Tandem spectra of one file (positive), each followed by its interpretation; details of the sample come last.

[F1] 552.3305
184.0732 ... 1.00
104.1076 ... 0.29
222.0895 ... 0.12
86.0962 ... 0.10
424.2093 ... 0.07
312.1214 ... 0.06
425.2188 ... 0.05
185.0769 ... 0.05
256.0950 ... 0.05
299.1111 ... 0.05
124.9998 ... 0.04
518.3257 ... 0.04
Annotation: A weak lead: LPC 18:2;O2, C26H50NO9P, [M+H]+. (p = 0.87). RT 361 s.
Annotated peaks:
424.2093: C18H35NO8P+
312.1214: C11H23NO7P+
256.0950: C8H19NO6P+
222.0895: C8H17NO4P+
184.0732: C5H15NO4P+
124.9998: C2H6O4P+
104.1076: C5H14NO+
86.0962: C5H12N+

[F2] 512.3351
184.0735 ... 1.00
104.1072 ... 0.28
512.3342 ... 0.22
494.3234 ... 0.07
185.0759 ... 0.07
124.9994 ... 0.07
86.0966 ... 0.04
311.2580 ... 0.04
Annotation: A weak lead: LPC 16:0;O, C24H50NO8P, [M+H]+. (p = 0.97). RT 356 s.
Annotated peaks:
512.3342: C24H51NO8P+ (precursor)
494.3234: C24H49NO7P+ (loss of H2O)
311.2580: C19H35O3+
184.0735: C5H15NO4P+
124.9994: C2H6O4P+
104.1072: C5H14NO+
86.0966: C5H12N+

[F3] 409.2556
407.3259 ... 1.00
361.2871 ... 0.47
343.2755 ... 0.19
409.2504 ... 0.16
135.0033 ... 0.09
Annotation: Ion formula probably C21H38NaO6+. A better scan would help confirm this. Much of the strong signal is not assigned to this ion. RT 369 s.

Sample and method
Source given for the study: food metagenome
Acquired on: maXis
Material: food and beverage
Extract: ethanol
Method: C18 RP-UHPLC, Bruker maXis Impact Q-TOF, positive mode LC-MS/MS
Dataset: Global Foodomics dataset 3500
